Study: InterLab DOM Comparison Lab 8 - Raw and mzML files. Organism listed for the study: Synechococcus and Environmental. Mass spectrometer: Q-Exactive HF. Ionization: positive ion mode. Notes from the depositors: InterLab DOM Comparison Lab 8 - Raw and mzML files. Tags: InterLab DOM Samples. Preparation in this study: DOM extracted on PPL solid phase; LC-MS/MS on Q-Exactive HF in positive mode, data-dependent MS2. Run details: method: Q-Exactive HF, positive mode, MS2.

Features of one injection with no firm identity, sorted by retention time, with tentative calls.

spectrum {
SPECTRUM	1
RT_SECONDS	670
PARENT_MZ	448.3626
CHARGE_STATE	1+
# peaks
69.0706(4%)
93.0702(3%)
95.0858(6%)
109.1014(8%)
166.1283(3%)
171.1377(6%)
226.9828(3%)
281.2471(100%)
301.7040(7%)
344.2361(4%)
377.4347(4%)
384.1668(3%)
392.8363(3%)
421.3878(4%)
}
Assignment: No formula scored well. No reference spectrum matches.

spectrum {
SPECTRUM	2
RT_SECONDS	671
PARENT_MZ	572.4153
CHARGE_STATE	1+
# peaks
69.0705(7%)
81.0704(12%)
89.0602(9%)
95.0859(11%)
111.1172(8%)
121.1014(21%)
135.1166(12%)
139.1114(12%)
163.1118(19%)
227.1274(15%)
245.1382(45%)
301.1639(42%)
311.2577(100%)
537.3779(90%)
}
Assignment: Tentative composition C31H58NO8+.
Peak formulas, by exact mass: 537.3779 C31H53O7+ (H2O + NH3 lost); 311.2577 C19H35O3+; 245.1382 C12H21O5+; 227.1274 C12H19O4+; 163.1118 C11H15O+; 139.1114 C9H15O+; 135.1166 C10H15+; 121.1014 C9H13+; 111.1172 C8H15+; 95.0859 C7H11+; 81.0704 C6H9+; 69.0705 C5H9+

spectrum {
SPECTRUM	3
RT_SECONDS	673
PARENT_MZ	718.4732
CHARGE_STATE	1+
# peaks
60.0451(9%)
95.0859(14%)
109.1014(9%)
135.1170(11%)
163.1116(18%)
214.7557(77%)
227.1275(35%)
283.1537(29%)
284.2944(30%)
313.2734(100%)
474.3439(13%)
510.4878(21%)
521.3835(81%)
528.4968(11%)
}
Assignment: No formula scored well. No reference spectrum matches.

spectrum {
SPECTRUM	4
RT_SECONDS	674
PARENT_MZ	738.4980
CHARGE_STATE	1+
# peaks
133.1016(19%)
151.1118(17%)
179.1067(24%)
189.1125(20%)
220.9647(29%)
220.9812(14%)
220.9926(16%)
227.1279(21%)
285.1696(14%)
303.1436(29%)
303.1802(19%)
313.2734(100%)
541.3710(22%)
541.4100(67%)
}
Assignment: Composition C37H72NO13+; not identified further. A better scan would help confirm this. (p = 0.92).
Peak formulas, by exact mass: 541.4100 C31H57O7+ (C6H15NO6 lost); 313.2734 C19H37O3+; 303.1802 C15H27O6+; 303.1436 C14H23O7+; 285.1696 C15H25O5+; 227.1279 C12H19O4+; 220.9926 C6H5O9+; 220.9812 C5H3NO9+•; 189.1125 C9H17O4+; 179.1067 C11H15O2+; 151.1118 C10H15O+; 133.1016 C10H13+

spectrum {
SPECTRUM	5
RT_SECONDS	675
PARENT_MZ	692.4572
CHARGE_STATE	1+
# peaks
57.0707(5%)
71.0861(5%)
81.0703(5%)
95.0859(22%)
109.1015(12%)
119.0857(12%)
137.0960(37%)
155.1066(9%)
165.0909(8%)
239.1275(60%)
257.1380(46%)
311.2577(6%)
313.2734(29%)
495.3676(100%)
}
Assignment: Likely formula C35H62O12 ([M+NH4]+, ion C35H66NO12+). (p = 0.79).
Peak formulas, by exact mass: 495.3676 C29H51O6+ (C6H15NO6 lost); 313.2734 C19H37O3+; 311.2577 C19H35O3+; 257.1380 C13H21O5+; 239.1275 C13H19O4+; 165.0909 C10H13O2+; 155.1066 C9H15O2+; 137.0960 C9H13O+; 119.0857 C9H11+; 109.1015 C8H13+; 95.0859 C7H11+; 81.0703 C6H9+; 71.0861 C5H11+; 57.0707 C4H9+

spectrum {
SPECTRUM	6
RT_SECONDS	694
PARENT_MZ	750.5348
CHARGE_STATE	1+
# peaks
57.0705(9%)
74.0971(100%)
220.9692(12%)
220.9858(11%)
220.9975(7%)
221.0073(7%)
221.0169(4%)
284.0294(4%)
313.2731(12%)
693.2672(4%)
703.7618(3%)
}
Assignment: No formula scored well. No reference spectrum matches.

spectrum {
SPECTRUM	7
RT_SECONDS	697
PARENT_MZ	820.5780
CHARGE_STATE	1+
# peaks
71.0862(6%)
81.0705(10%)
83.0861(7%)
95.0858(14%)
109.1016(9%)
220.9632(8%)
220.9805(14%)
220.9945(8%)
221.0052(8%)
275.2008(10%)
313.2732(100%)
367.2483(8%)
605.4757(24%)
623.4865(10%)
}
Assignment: No formula scored well. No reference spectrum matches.

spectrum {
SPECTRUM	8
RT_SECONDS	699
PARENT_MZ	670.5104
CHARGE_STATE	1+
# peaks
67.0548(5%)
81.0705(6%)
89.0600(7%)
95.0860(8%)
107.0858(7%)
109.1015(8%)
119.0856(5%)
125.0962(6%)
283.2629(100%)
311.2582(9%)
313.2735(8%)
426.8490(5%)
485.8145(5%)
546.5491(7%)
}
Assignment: Formula candidates: C34H72NO11+ (score 0.15, explains 65%). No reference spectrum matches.

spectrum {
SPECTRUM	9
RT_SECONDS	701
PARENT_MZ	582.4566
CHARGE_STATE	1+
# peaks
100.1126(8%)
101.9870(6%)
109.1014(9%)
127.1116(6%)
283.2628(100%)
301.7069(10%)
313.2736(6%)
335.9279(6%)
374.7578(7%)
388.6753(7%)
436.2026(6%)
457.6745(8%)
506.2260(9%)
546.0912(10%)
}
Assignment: Tentatively CCCCCCCCCCCCCCCC(=O)OCCOCCOCCOCCOCCOCCOCCO or a related isomer (C30H60O9, [M+NH4]+). A better scan would help confirm this. (p = 0.70).
Peak formulas, by exact mass: 313.2736 C19H37O3+; 283.2628 C18H35O2+; 127.1116 C8H15O+; 109.1014 C8H13+
Possible structures for C30H60O9 [M+NH4]+ (probability): CCCCCCCCCCCCCCCC(=O)OCCOCCOCCOCCOCCOCCOCCO (70%); something else (30%)

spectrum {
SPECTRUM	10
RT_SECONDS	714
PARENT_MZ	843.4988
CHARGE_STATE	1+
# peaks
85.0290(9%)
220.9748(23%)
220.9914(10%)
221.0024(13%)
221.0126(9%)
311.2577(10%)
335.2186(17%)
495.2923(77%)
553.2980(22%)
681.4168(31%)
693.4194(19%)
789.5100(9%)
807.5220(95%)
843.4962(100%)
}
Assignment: No formula scored well. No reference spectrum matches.

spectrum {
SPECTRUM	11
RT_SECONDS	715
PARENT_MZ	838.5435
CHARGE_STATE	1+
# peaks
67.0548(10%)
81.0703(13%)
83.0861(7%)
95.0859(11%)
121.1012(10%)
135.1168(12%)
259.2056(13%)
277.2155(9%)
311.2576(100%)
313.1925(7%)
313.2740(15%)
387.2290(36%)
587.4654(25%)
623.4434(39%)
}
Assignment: No formula scored well. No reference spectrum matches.

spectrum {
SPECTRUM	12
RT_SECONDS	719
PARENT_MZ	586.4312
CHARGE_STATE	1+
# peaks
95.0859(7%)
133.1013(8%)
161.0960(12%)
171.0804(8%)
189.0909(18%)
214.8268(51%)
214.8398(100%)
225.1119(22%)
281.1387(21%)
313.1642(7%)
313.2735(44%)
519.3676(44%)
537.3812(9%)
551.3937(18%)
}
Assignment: Likely formula C32H56O8 ([M+NH4]+, ion C32H60NO8+). Likely class: Glycerolipids. A better scan would help confirm this. (p = 0.91).
Peak formulas, by exact mass: 551.3937 C32H55O7+ (H2O + NH3 lost); 537.3812 C31H53O7+ (CH7NO lost); 519.3676 C31H51O6+ (CH9NO2 lost); 313.2735 C19H37O3+; 313.1642 C16H25O6+; 281.1387 C15H21O5+; 225.1119 C12H17O4+; 189.0909 C12H13O2+; 171.0804 C12H11O+; 161.0960 C11H13O+; 133.1013 C10H13+; 95.0859 C7H11+

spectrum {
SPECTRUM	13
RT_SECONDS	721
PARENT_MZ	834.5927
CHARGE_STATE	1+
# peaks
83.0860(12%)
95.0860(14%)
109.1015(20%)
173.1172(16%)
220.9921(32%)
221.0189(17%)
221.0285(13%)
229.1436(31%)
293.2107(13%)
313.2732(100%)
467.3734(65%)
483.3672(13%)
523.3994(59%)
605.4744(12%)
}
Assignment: Likely formula C44H80O13 ([M+NH4]+, ion C44H84NO13+). (p = 0.78).
Peak formulas, by exact mass: 523.3994 C31H55O6+; 467.3734 C28H51O5+; 229.1436 C12H21O4+; 173.1172 C9H17O3+; 109.1015 C8H13+; 95.0860 C7H11+; 83.0860 C6H11+

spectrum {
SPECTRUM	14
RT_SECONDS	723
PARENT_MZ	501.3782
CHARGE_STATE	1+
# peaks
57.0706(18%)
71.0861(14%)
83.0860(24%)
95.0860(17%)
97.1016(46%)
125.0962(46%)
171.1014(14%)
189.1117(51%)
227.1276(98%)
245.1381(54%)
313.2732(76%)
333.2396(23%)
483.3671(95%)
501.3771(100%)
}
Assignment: Tentative composition C28H53O7+.
Peak formulas, by exact mass: 501.3771 C28H53O7+ (precursor); 245.1381 C12H21O5+; 227.1276 C12H19O4+; 189.1117 C9H17O4+; 171.1014 C9H15O3+; 125.0962 C8H13O+; 97.1016 C7H13+; 95.0860 C7H11+; 83.0860 C6H11+; 71.0861 C5H11+; 57.0706 C4H9+

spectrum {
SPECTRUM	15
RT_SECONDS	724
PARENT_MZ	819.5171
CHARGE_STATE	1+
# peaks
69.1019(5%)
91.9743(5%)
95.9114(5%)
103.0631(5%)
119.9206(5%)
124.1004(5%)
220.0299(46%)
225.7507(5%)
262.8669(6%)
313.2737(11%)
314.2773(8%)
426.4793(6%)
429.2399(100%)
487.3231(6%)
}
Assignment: Tentative composition C41H78NaO12S+. The selected precursor is its M+2 isotope peak. (p = 0.52)

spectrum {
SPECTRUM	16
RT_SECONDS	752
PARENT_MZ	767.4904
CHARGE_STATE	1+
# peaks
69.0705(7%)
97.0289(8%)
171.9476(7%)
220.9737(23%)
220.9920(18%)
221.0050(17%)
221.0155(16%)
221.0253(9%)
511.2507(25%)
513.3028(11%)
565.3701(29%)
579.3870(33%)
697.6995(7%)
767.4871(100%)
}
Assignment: No formula scored well. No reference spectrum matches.

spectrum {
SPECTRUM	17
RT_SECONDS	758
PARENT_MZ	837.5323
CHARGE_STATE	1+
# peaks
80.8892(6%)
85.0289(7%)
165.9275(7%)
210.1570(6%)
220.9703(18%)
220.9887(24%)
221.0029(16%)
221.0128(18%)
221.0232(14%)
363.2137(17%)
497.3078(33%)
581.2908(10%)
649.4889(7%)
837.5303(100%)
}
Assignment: No formula scored well. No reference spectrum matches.

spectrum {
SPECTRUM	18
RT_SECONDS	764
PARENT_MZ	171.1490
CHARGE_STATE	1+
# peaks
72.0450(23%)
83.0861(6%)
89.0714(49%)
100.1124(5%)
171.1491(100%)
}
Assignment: Likely formula C9H18N2O ([M+H]+, ion C9H19N2O+). (p = 0.90).
Peak formulas, by exact mass: 171.1491 C9H19N2O+ (precursor); 100.1124 C6H14N+ (C3H5NO lost); 89.0714 C3H9N2O+ (C6H10 lost); 83.0861 C6H11+ (C3H8N2O lost); 72.0450 C3H6NO+ (C6H13N lost)
Possible structures for C9H18N2O [M+H]+ (probability): 3-Cyclohexyl-1,1-dimethylurea, CN(C)C(=O)NC1CCCCC1 (28%); something else (72%)

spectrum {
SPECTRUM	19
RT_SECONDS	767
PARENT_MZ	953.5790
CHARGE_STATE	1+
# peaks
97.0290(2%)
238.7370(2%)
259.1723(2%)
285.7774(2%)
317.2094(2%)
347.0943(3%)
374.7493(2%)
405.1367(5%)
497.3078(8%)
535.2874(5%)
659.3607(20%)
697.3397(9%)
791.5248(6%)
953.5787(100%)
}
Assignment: No formula scored well. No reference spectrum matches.

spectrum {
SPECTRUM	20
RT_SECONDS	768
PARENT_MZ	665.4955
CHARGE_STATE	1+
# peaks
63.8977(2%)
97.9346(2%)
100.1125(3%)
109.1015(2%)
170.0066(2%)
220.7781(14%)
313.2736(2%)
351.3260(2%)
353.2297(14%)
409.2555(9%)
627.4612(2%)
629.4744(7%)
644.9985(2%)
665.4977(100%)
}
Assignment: No formula scored well. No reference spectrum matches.

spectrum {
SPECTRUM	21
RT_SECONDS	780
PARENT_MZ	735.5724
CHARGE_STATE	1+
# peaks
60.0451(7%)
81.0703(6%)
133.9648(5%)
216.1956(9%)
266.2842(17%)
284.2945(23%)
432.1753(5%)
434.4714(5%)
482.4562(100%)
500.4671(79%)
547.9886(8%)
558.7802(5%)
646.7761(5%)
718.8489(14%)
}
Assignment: Formula candidates: C39H79N2O10+ (score 0.51, explains 60%). Under C39H79N2O10+: main product ions: 500.4671 C30H62NO4+, 482.4562 C30H60NO3+, 284.2945 C18H38NO+, 266.2842 C18H36N+, 216.1956 C12H26NO2+, 81.0703 C6H9+, 60.0451 C2H6NO+. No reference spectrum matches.

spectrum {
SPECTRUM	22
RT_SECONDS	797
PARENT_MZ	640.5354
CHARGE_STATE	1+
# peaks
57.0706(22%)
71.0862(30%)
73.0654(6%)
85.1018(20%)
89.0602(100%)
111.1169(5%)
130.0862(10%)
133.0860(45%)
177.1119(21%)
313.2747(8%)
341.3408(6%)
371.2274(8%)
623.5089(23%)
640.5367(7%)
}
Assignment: Tentatively CCCCCCCCCCCCCCCCCCOCCOCCOCCOCCOCCOCCOCCOCCO or a related isomer (C34H70O9, [M+NH4]+). Likely class: Organooxygen compounds. (p = 0.60).
Peak formulas, by exact mass: 640.5367 C34H74NO9+ (precursor); 623.5089 C34H71O9+ (NH3 lost); 371.2274 C16H35O9+; 313.2747 C19H37O3+; 111.1169 C8H15+; 85.1018 C6H13+; 73.0654 C4H9O+; 71.0862 C5H11+; 57.0706 C4H9+
Possible structures for C34H70O9 [M+NH4]+ (probability): CCCCCCCCCCCCCCCCCCOCCOCCOCCOCCOCCOCCOCCOCCO (60%); something else (40%)

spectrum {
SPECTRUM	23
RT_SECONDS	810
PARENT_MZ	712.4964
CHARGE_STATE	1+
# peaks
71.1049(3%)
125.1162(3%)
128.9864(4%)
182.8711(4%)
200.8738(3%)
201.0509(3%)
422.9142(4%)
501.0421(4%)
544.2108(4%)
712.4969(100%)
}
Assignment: Composition C37H71NNaO10+; not identified further. Another ion of the same compound would help confirm this.

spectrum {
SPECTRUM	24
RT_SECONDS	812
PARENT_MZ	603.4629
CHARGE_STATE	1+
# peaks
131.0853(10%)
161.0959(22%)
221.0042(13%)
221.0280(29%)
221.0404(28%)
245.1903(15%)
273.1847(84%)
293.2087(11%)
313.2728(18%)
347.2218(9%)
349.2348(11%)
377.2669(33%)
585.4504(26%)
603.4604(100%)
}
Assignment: Tentative composition C37H63O6+. A better scan would help confirm this.

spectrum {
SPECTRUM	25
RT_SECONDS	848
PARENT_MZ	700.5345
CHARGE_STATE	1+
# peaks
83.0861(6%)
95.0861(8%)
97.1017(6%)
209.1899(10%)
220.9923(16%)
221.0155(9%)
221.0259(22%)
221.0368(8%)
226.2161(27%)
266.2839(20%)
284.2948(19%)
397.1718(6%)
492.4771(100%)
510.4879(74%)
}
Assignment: No formula scored well. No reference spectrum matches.

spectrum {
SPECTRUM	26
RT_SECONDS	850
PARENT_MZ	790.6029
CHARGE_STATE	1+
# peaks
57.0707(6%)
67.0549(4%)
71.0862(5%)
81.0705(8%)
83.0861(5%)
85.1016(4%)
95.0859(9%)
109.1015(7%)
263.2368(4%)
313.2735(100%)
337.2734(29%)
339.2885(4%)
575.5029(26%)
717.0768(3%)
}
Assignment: No formula scored well. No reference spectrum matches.

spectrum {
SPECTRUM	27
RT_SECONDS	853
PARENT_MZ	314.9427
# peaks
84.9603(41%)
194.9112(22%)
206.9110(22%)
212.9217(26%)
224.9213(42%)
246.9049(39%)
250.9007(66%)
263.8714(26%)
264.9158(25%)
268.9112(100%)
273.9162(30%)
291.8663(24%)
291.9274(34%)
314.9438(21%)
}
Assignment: Likely inorganic or metal-containing ion. (p = 0.80)

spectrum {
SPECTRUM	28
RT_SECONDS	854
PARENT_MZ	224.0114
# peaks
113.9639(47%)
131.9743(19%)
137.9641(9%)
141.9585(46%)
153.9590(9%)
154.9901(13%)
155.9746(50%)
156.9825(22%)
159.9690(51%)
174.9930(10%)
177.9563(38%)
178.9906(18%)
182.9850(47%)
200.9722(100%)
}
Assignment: Likely inorganic or metal-containing ion. (p = 0.80)

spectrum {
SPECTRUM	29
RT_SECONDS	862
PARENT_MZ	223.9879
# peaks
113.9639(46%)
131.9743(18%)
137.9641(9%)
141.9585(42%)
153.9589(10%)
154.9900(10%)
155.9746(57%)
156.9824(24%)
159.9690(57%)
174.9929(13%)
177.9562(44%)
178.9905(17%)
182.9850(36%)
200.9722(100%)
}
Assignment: Likely inorganic or metal-containing ion. (p = 0.80)
